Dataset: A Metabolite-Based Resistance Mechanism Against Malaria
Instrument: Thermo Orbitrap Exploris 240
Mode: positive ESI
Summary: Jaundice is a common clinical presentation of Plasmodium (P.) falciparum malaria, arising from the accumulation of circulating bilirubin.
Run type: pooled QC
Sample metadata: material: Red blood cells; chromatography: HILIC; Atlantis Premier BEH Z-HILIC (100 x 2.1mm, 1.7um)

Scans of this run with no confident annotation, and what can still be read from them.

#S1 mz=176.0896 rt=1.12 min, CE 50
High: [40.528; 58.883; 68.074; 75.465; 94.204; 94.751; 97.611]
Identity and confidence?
Ion formula C10H11N2O+; adduct and structure open. The selected precursor is its M+1 isotope peak. The spectrum may be mixed.

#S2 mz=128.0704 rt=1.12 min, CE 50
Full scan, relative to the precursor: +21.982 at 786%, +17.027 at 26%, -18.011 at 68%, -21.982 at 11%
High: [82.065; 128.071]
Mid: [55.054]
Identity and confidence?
Ion formula C6H10NO2+; adduct and structure open.
Peak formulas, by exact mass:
- 55.054: C4H7+
- 82.065: C5H8N+
- 128.071: precursor
Structure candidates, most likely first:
- O=C(O)C1=NCCCC1 as [M+H]+: 31%
- Isoguvacine, O=C(O)C1=CCNCC1 as [M+H]+: 7%
- O=C(O)C1CCC(O)CN1 as [M+H-H2O]+: 4%
- 4-Methylene-proline, C=C1CNC(C(=O)O)C1 as [M+H]+: 4%
- other: 54%

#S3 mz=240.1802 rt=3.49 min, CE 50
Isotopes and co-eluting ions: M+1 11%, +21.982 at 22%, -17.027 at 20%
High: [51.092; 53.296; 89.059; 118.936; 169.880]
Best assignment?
Ion formula probably C10H26NO5+. Much of the strong signal is not assigned to this ion.

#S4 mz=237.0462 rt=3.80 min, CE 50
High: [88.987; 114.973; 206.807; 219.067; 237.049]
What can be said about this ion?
Likely inorganic or metal-containing ion.

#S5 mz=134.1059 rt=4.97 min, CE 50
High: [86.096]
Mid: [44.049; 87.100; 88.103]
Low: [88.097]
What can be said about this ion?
Small ions: 86.096 C5H12N+.

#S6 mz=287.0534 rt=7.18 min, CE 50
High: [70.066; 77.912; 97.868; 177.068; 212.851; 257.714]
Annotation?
Likely inorganic or metal-containing ion. The spectrum may be mixed.

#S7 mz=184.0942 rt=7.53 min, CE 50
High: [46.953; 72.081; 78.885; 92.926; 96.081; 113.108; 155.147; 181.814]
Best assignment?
Ion formula probably C7H15NNaO3+. A better scan would help confirm this. Much of the strong signal is not assigned to this ion. The spectrum may be mixed.

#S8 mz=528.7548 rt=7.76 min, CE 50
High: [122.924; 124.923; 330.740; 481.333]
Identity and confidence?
Likely inorganic or metal-containing ion.

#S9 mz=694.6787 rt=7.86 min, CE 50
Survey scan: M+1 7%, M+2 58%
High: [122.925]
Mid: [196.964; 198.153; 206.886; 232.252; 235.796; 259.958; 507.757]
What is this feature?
Likely inorganic or metal-containing ion.

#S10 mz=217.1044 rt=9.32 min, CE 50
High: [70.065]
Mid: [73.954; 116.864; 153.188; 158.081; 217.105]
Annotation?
Small ions: 158.081 C7H12NO3+, 70.065 C4H8N+. The spectrum may be mixed.

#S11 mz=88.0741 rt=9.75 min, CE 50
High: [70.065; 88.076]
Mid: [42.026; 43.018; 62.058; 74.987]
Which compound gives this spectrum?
Small ions: 70.065 C4H8N+, 43.018 C2H3O+.

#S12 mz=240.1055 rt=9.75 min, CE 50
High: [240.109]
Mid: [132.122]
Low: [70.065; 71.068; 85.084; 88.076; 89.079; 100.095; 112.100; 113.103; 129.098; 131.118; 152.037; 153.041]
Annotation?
Small ions: 88.076 C4H10NO+, 70.065 C4H8N+. The spectrum may be mixed.

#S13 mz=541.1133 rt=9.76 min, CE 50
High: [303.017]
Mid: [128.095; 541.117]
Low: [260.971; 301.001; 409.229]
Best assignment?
Candidate ion formulas, none certain: C14H31NaO18P+ 0.30.

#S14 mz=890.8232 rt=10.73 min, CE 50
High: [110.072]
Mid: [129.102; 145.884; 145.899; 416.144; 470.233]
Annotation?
Small ions: 129.102 C6H13N2O+, 110.072 C5H8N3+. The spectrum may be mixed.

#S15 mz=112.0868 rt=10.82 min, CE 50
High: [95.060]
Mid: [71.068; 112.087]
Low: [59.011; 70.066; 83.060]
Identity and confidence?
Neutral losses: NH3 to 95.060. Candidate ion formulas, none certain: C5H10N3+ 0.90. The first would be C5H9N3 as [M+H]+. If C5H10N3+: main product ions: 95.060 C5H7N2+, 83.060 C4H7N2+, 70.066 C4H8N+. The spectrum may be mixed.

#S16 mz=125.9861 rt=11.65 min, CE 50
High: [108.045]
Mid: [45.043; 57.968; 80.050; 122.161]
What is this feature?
Unassigned.

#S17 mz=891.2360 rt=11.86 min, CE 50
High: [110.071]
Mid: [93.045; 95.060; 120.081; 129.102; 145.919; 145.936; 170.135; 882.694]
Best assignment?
Small ions: 129.102 C6H13N2O+, 120.081 C8H10N+, 110.071 C5H8N3+, 95.060 C5H7N2+. The spectrum may be mixed.

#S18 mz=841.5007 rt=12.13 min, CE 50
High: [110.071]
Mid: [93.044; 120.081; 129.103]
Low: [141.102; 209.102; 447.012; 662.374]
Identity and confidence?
Small ions: 141.102 C7H13N2O+, 120.081 C8H10N+, 110.071 C5H8N3+. The spectrum may be mixed.

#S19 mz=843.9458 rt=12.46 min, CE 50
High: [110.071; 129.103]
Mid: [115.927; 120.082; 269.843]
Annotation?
Small ions: 129.103 C6H13N2O+, 110.071 C5H8N3+. The spectrum may be mixed.

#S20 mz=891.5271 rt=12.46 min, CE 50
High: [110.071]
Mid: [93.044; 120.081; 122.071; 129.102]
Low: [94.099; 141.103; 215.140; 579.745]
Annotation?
Small ions: 141.103 C7H13N2O+, 129.102 C6H13N2O+, 122.071 C6H8N3+, 120.081 C8H10N+, 110.071 C5H8N3+, 93.044 C5H5N2+.

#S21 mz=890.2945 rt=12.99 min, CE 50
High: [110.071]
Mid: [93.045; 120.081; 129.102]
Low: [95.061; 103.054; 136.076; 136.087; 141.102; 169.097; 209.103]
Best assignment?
Small ions: 169.097 C8H13N2O2+, 141.102 C7H13N2O+, 136.076 C8H10NO+, 129.102 C6H13N2O+, 120.081 C8H10N+, 110.071 C5H8N3+, 93.045 C5H5N2+.

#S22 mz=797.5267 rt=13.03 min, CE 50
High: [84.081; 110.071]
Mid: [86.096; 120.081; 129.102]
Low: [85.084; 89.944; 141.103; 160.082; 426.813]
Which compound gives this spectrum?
Small ions: 129.102 C6H13N2O+, 120.081 C8H10N+, 110.071 C5H8N3+, 86.096 C5H12N+, 84.081 C5H10N+. The spectrum may be mixed.

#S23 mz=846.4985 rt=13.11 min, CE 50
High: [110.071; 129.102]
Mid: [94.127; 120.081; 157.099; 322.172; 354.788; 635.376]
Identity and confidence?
Small ions: 129.102 C6H13N2O+, 120.081 C8H10N+, 110.071 C5H8N3+.

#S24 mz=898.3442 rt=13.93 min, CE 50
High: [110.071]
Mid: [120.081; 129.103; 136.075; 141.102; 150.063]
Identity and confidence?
Small ions: 141.102 C7H13N2O+, 129.103 C6H13N2O+, 120.081 C8H10N+, 110.071 C5H8N3+. The spectrum may be mixed.

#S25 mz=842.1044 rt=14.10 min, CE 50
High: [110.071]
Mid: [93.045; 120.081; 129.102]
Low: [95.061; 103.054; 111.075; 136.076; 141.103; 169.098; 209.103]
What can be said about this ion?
Small ions: 136.076 C8H10NO+, 129.102 C6H13N2O+, 120.081 C8H10N+, 110.071 C5H8N3+, 103.054 C8H7+, 95.061 C5H7N2+, 93.045 C5H5N2+. The spectrum may be mixed.

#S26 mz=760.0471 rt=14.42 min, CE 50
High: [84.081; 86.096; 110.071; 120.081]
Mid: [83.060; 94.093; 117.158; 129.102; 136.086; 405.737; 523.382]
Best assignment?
Small ions: 129.102 C6H13N2O+, 120.081 C8H10N+, 110.071 C5H8N3+, 86.096 C5H12N+, 84.081 C5H10N+, 83.060 C4H7N2+. The spectrum may be mixed.

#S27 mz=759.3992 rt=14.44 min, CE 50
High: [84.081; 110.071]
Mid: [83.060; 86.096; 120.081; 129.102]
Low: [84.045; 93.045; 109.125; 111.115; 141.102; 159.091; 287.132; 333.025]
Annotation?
Ion formula probably C31H55N10O12+. This spectrum alone may not be enough to confirm it. The spectrum may be mixed.
Peak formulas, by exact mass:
- 83.060: C4H7N2+
- 84.045: C4H6NO+
- 84.081: C5H10N+
- 86.096: C5H12N+
- 93.045: C5H5N2+
- 110.071: C5H8N3+
- 120.081: C8H10N+
- 129.102: C6H13N2O+
- 141.102: C7H13N2O+
- 159.091: C10H11N2+

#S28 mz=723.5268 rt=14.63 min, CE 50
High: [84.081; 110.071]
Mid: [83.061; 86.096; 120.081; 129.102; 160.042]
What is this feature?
Small ions: 129.102 C6H13N2O+, 120.081 C8H10N+, 110.071 C5H8N3+, 86.096 C5H12N+, 84.081 C5H10N+. The spectrum may be mixed.

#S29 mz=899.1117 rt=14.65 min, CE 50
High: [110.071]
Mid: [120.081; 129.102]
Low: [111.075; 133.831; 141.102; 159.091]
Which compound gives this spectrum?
Small ions: 141.102 C7H13N2O+, 129.102 C6H13N2O+, 120.081 C8H10N+, 110.071 C5H8N3+. The spectrum may be mixed.
